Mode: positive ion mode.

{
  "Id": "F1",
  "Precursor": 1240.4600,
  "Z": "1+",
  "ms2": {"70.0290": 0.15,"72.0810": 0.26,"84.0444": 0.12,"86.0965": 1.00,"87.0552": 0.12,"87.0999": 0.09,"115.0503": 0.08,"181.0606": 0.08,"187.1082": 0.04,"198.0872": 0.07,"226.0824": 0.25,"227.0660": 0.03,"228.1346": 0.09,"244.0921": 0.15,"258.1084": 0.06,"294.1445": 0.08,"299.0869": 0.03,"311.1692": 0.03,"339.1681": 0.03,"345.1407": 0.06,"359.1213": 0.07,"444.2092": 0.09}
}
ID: By mass alone: 115.0503 C4H7N2O2+, 87.0552 C3H7N2O+, 86.0965 C5H12N+, 84.0444 C4H6NO+, 72.0810 C4H10N+, 70.0290 C3H4NO+. Commonly read as 86.0965 (leucine or isoleucine immonium), though other structures fit. RT = 145 s

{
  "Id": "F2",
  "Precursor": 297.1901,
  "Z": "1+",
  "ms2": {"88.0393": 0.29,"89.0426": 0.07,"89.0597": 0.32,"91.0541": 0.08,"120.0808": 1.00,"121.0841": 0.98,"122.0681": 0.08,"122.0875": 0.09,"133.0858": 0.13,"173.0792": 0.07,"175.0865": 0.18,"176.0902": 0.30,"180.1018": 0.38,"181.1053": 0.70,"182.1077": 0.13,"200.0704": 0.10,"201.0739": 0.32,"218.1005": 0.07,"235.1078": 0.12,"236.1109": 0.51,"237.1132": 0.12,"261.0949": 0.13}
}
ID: By mass alone: 91.0541 C7H7+, 89.0597 C4H9O2+, 88.0393 C3H6NO2+. Commonly read as 89.0597 (polyethylene glycol unit), though other structures fit. RT = 136 s

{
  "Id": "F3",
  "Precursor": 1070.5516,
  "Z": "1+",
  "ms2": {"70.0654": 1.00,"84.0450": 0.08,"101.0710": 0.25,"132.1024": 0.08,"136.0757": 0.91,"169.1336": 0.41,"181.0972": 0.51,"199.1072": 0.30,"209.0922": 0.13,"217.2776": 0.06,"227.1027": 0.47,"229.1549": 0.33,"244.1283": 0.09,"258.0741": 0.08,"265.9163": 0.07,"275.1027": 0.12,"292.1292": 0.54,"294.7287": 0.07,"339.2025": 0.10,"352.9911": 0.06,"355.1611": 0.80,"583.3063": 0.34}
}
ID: By mass alone: 132.1024 C6H14NO2+, 101.0710 C4H9N2O+, 84.0450 C4H6NO+, 70.0654 C4H8N+. Commonly read as 70.0654 (proline immonium), though other structures fit. RT = 180 s

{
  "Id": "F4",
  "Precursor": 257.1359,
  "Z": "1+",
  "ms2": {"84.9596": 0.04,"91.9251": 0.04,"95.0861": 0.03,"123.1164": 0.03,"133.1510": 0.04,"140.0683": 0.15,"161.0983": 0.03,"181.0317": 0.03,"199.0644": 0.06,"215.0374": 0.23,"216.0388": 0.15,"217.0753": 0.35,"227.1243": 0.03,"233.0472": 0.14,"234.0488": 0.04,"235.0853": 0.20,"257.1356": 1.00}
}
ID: Composition C11H22NaO5+; not identified further. This ion alone may not settle the call. Much of the strong signal is not assigned to this ion. RT = 162 s

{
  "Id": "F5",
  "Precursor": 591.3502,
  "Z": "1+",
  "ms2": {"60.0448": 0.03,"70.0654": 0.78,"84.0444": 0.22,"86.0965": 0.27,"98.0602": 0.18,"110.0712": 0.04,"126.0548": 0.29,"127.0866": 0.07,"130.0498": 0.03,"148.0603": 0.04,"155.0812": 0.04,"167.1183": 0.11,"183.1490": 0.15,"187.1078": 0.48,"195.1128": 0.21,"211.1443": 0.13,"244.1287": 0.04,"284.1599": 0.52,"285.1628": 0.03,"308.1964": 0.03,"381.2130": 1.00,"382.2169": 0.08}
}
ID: Best ion formula, uncertain: C29H47N6O7+. RT = 151 s.
Fragment ions: 381.2130: C18H29N4O5+; 284.1599: C13H22N3O4+; 244.1287: C10H18N3O4+; 211.1443: C11H19N2O2+; 195.1128: C10H15N2O2+; 187.1078: C8H15N2O3+; 183.1490: C10H19N2O+; 167.1183: C9H15N2O+; 127.0866: C6H11N2O+; 126.0548: C6H8NO2+; 98.0602: C5H8NO+; 86.0965: C5H12N+; 84.0444: C4H6NO+; 70.0654: C4H8N+

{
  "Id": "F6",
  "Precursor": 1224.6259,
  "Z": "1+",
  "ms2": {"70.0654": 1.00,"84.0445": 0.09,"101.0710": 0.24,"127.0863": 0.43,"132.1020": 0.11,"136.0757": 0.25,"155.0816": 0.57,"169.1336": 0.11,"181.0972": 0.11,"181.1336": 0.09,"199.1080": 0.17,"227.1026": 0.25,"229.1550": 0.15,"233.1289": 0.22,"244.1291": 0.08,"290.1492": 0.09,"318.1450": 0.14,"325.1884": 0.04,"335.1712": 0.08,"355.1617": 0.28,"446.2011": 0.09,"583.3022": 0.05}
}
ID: By mass alone: 155.0816 C7H11N2O2+, 136.0757 C8H10NO+, 132.1020 C6H14NO2+, 101.0710 C4H9N2O+, 84.0445 C4H6NO+, 70.0654 C4H8N+. Commonly read as 136.0757 (tyrosine immonium), 70.0654 (proline immonium), though other structures fit. RT = 185 s

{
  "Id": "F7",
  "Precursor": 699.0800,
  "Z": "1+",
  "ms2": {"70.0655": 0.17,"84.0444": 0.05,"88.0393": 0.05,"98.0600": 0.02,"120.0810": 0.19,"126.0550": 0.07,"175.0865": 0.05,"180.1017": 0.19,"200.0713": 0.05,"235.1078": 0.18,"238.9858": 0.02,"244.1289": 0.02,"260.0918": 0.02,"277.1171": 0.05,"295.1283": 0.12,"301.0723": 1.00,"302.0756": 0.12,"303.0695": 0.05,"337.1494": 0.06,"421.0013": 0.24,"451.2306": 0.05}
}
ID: By mass alone: 126.0550 C6H8NO2+, 120.0810 C8H10N+, 70.0655 C4H8N+. Commonly read as 120.0810 (phenylalanine immonium), 70.0655 (proline immonium), though other structures fit. RT = 136 s

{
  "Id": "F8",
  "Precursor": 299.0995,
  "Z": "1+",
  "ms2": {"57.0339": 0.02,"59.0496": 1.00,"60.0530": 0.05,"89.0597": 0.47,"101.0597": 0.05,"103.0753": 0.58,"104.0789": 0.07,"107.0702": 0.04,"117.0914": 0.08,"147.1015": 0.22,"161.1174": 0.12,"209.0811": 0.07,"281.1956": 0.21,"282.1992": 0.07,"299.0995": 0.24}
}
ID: [M+Na]+ of C14H16N2O4; a weak lead is methyl 2-[(2S,5S)-5-benzyl-3,6-dioxopiperazin-2-yl]acetate, COC(=O)CC1NC(=O)C(Cc2ccccc2)NC1=O or something close to it. Class: Carboxylic acids and derivatives. This ion alone may not settle the call. RT = 163 s.
Fragment ions: 299.0995: C14H16N2NaO4+ precursor; 209.0811: C11H13O4+ loss of C3H3N2Na; 117.0914: C6H13O2+ loss of C8H3N2NaO2; 107.0702: C4H11O3+ loss of C10H5N2NaO; 103.0753: C5H11O2+ loss of C9H5N2NaO2; 101.0597: C5H9O2+ loss of C9H7N2NaO2; 59.0496: C3H7O+

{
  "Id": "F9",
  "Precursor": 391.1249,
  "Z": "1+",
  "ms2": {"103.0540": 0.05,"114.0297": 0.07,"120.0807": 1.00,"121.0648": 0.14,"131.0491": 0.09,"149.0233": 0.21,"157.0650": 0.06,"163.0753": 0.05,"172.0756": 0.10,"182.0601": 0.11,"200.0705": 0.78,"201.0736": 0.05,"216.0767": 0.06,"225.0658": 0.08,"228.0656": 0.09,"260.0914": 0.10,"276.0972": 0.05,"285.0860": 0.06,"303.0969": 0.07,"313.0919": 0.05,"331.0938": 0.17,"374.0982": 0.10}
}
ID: Precursor loses NH3 to 374.0982. Candidate ion formulas, none certain: C17H19N4O7+ 0.83; C20H20N2NaO5+ 0.09. If right, neutral C17H18N4O7, [M+H]+. Assuming C17H19N4O7+: fragments: 374.0982 C17H16N3O7+, 331.0938 C16H15N2O6+, 313.0919 C15H13N4O4+, 303.0969 C15H15N2O5+, 285.0860 C15H13N2O4+, 276.0972 C13H14N3O4+, 260.0914 C14H14NO4+, 228.0656 C13H10NO3+, 225.0658 C13H9N2O2+, 216.0767 C11H10N3O2+, 200.0705 C12H10NO2+, 182.0601 C12H8NO+, 172.0756 C11H10NO+, 163.0753 C10H11O2+, 157.0650 C11H9O+, 149.0233 C8H5O3+, 131.0491 C9H7O+, 121.0648 C8H9O+, 120.0807 C8H10N+, 114.0297 C3H4N3O2+, 103.0540 C8H7+. RT = 183 s

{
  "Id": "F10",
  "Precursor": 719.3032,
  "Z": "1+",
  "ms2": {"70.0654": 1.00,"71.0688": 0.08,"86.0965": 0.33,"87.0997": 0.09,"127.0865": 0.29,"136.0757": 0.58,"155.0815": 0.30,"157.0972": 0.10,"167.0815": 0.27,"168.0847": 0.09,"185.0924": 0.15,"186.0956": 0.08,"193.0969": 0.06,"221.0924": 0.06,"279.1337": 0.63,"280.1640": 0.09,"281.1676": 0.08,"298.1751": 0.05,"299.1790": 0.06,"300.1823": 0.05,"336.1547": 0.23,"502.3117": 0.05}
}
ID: Likely formula C36H42N6O10 ([M+H]+, ion C36H43N6O10+). This scan alone may not settle the call. RT = 169 s.
Candidates for C36H42N6O10 [M+H]+, with the chance of each: NC(Cc1ccc(O)cc1)C(=O)NCC(=O)NC(Cc1ccc(O)cc1)C(=O)NCC(=O)N1CCCC1C(=O)NC(Cc1ccc(O)cc1)C(=O)O (in silico) (19%); none of these (81%)
Fragment ions: 336.1547: C16H22N3O5+; 300.1823: C16H22N5O+; 299.1790: C23H23+; 298.1751: C14H24N3O4+; 221.0924: C11H13N2O3+; 193.0969: C10H13N2O2+; 185.0924: C8H13N2O3+; 167.0815: C8H11N2O2+; 157.0972: C7H13N2O2+; 155.0815: C7H11N2O2+; 136.0757: C8H10NO+; 127.0865: C6H11N2O+; 86.0965: C5H12N+; 70.0654: C4H8N+

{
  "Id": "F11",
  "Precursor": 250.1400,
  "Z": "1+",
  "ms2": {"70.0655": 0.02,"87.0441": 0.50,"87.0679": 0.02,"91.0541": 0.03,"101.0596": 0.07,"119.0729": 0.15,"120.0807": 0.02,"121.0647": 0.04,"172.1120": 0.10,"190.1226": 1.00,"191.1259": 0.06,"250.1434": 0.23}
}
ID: By mass alone: 87.0441 C4H7O2+. RT = 148 s

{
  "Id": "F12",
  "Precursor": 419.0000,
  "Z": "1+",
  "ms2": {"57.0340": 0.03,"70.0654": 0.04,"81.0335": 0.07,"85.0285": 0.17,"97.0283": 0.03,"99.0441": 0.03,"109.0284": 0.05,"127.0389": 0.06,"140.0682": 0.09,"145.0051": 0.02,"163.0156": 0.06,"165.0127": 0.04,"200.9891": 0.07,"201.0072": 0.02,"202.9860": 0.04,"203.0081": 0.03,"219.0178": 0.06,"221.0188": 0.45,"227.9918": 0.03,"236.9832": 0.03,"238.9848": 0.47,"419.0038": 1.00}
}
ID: By mass alone: 85.0285 C4H5O2+, 81.0335 C5H5O+, 70.0654 C4H8N+, 57.0340 C3H5O+. RT = 134 s

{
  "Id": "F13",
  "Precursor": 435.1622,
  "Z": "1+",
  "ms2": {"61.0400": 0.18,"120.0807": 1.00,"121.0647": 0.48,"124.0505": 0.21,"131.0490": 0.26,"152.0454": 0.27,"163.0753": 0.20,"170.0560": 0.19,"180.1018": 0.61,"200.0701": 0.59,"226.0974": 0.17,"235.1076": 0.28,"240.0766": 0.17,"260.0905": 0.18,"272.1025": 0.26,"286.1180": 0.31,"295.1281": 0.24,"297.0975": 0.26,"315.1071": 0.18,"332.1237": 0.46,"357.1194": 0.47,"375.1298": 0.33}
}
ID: By mass alone: 152.0454 C6H6N3O2+, 120.0807 C8H10N+. Commonly read as 120.0807 (phenylalanine immonium), though other structures fit. Candidate ion formulas, none certain: C18H23N6O7+ 0.19. RT = 149 s

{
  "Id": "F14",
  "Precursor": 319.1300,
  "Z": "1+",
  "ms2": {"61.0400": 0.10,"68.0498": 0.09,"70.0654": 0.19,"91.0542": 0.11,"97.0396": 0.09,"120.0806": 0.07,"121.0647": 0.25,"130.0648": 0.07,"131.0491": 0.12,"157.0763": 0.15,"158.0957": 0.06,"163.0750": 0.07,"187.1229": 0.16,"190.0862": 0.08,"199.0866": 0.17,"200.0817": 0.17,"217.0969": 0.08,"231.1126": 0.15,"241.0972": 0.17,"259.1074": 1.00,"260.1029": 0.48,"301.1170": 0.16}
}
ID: Precursor loses C6H10O5 to 157.0763. By mass alone: 158.0957 C11H12N+, 157.0763 C10H9N2+, 130.0648 C9H8N+, 120.0806 C8H10N+, 97.0396 C4H5N2O+, 91.0542 C7H7+, 70.0654 C4H8N+, 68.0498 C4H6N+. Commonly read as 70.0654 (proline immonium), though other structures fit. Candidate ion formulas, none certain: C16H19N2O5+ 0.26. RT = 144 s

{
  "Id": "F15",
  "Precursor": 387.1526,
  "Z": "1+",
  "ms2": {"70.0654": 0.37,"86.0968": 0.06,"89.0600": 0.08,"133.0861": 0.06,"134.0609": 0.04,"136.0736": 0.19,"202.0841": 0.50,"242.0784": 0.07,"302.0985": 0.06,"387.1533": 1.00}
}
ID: Likely formula C18H24N2O6 ([M+Na]+, ion C18H24N2NaO6+). This ion alone may not settle the call. RT = 178 s.
Fragment ions: 387.1533: C18H24N2NaO6+ precursor; 302.0985: C14H17NNaO5+ loss of C4H7NO; 242.0784: C12H13NNaO3+ loss of C6H11NO3; 202.0841: C10H13NNaO2+ loss of C8H11NO4; 136.0736: C6H11NNaO+; 134.0609: C8H8NO+; 133.0861: C6H13O3+; 89.0600: C4H9O2+; 86.0968: C5H12N+; 70.0654: C4H8N+

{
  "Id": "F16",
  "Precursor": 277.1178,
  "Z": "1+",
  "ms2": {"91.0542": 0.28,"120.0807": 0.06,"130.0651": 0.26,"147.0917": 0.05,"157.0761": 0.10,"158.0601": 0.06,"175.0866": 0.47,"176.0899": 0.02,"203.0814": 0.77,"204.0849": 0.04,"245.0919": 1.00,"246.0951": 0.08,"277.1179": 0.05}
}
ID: [M+H]+ of C14H16N2O4; a weak lead is methyl 2-[(2S,5S)-5-benzyl-3,6-dioxopiperazin-2-yl]acetate, COC(=O)CC1NC(=O)C(Cc2ccccc2)NC1=O or something close to it. Class: Carboxylic acids and derivatives. RT = 162 s.
Candidates for C14H16N2O4 [M+H]+, with the chance of each: methyl 2-[(2S,5S)-5-benzyl-3,6-dioxopiperazin-2-yl]acetate, COC(=O)CC1NC(=O)C(Cc2ccccc2)NC1=O (57%); none of these (43%)
Fragment ions: 277.1179: C14H17N2O4+ precursor; 245.0919: C13H13N2O3+ loss of CH4O; 203.0814: C11H11N2O2+ loss of C3H6O2; 175.0866: C10H11N2O+ loss of C4H6O3; 158.0601: C10H8NO+ loss of C4H9NO3; 157.0761: C10H9N2+ loss of C4H8O4; 147.0917: C9H11N2+ loss of C5H6O4; 130.0651: C9H8N+ loss of C5H9NO4; 120.0807: C8H10N+ loss of C6H7NO4; 91.0542: C7H7+ loss of C7H10N2O4

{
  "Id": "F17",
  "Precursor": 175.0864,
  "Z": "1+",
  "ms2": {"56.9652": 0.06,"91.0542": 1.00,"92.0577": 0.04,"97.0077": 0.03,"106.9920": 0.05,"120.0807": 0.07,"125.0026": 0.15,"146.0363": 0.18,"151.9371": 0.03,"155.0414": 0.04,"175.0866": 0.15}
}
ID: Composition C10H11N2O+; not identified further. This scan alone may not settle the call. RT = 140 s.
Fragment ions: 175.0866: C10H11N2O+ precursor; 120.0807: C8H10N+ loss of C2HNO; 91.0542: C7H7+ loss of C3H4N2O

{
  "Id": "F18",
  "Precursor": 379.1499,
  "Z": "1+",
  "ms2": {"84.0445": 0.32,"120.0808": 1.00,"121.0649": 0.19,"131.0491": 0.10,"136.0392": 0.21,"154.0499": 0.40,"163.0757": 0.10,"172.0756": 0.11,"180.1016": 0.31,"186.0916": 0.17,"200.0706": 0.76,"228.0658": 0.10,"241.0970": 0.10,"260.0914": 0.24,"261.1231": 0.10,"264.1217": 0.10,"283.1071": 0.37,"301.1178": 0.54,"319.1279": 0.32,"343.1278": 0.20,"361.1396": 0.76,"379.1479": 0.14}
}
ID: [M+H]+ of C18H22N2O7; a weak lead is COC(=O)C(Cc1ccccc1)NC(=O)C(CC(=O)O)NC(=O)CC(C)=O or something close to it. Class: Carboxylic acids and derivatives. RT = 183 s.
Fragment ions: 379.1479: C18H23N2O7+ precursor; 361.1396: C18H21N2O6+ loss of H2O; 343.1278: C18H19N2O5+ loss of 2 H2O; 319.1279: C16H19N2O5+ loss of C2H4O2; 301.1178: C16H17N2O4+ loss of C2H6O3; 283.1071: C16H15N2O3+ loss of C2H8O4; 264.1217: C14H18NO4+ loss of C4H5NO3; 261.1231: C14H17N2O3+ loss of C4H6O4; 260.0914: C14H14NO4+ loss of C4H9NO3; 241.0970: C14H13N2O2+ loss of C4H10O5; 228.0658: C13H10NO3+ loss of C5H13NO4; 200.0706: C12H10NO2+ loss of C6H13NO5; 186.0916: C12H12NO+ loss of C6H11NO6; 180.1016: C10H14NO2+ loss of C8H9NO5; 172.0756: C11H10NO+; 163.0757: C10H11O2+; 154.0499: C7H8NO3+; 136.0392: C7H6NO2+; 131.0491: C9H7O+; 121.0649: C8H9O+; 120.0808: C8H10N+; 84.0445: C4H6NO+

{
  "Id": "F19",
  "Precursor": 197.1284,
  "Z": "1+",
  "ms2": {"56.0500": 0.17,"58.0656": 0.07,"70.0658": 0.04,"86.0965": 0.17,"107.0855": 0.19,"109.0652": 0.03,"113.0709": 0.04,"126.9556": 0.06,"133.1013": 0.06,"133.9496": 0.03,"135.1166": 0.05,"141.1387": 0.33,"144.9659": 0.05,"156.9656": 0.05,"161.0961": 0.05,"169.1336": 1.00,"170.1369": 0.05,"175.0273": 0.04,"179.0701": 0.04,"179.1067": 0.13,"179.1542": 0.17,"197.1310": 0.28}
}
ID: Best ion formula, uncertain: C10H17N2O2+. RT = 164 s.
Fragment ions: 169.1336: C9H17N2O+ loss of CO; 141.1387: C8H17N2+ loss of C2O2; 113.0709: C5H9N2O+ loss of C5H8O; 107.0855: C8H11+ loss of C2H6N2O2; 86.0965: C5H12N+ loss of C5H5NO2; 58.0656: C3H8N+ loss of C7H9NO2; 56.0500: C3H6N+ loss of C7H11NO2

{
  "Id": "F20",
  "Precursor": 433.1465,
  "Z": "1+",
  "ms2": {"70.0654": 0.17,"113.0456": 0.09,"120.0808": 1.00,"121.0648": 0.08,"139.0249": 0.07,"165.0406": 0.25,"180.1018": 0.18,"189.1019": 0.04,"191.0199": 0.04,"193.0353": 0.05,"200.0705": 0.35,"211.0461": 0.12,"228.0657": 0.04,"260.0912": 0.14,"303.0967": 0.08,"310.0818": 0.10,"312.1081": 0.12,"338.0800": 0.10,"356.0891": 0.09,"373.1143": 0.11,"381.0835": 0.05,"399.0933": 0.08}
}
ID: By mass alone: 120.0808 C8H10N+, 70.0654 C4H8N+. Commonly read as 120.0808 (phenylalanine immonium), 70.0654 (proline immonium), though other structures fit. RT = 178 s

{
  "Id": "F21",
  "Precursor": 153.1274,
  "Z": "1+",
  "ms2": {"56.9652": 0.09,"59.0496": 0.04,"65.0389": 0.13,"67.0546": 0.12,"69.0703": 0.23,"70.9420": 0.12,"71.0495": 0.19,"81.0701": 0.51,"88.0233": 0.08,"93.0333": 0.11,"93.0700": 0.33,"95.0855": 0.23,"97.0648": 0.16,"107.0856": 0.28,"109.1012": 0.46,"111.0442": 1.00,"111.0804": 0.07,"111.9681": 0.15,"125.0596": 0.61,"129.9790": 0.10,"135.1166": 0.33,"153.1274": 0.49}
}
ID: Composition C10H17O+; not identified further. RT = 143 s.
Fragment ions: 153.1274: C10H17O+ precursor; 135.1166: C10H15+ loss of H2O; 111.0804: C7H11O+ loss of C3H6; 109.1012: C8H13+ loss of C2H4O; 107.0856: C8H11+ loss of C2H6O; 97.0648: C6H9O+ loss of C4H8; 95.0855: C7H11+ loss of C3H6O; 93.0700: C7H9+ loss of C3H8O; 81.0701: C6H9+ loss of C4H8O; 71.0495: C4H7O+ loss of C6H10; 69.0703: C5H9+ loss of C5H8O; 67.0546: C5H7+ loss of C5H10O; 65.0389: C5H5+ loss of C5H12O; 59.0496: C3H7O+ loss of C7H10

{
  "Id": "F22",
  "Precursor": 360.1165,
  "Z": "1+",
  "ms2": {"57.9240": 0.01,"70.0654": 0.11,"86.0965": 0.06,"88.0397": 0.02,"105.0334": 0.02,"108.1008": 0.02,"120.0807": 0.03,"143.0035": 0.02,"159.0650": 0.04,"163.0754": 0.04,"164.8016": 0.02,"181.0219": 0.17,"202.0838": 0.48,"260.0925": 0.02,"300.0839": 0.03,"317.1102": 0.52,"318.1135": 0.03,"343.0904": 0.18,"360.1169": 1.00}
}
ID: Best ion formula, uncertain: C15H19N3NaO6+. Class: Carboxylic acids and derivatives. RT = 172 s.
Fragment ions: 360.1169: C15H19N3NaO6+ precursor; 343.0904: C15H16N2NaO6+ loss of NH3; 317.1102: C14H18N2NaO5+ loss of HNCO; 300.0839: C14H15NNaO5+ loss of CH4N2O; 202.0838: C10H13NNaO2+ loss of C5H6N2O4; 181.0219: C5H6N2NaO4+ loss of C10H13NO2; 163.0754: C10H11O2+ loss of C5H8N3NaO4; 159.0650: C7H11O4+; 120.0807: C8H10N+; 105.0334: C7H5O+; 86.0965: C5H12N+; 70.0654: C4H8N+

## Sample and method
Sample origin: Homo sapiens
Acquired on: Q Exactive
Preparation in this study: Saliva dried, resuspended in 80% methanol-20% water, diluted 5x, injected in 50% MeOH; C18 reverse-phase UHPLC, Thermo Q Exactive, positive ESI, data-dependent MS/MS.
This injection: material: saliva; extract: 80% methanol; time: 12:00 h
Title: SEED - Saliva Dataset
Tags: saliva, human, SEED
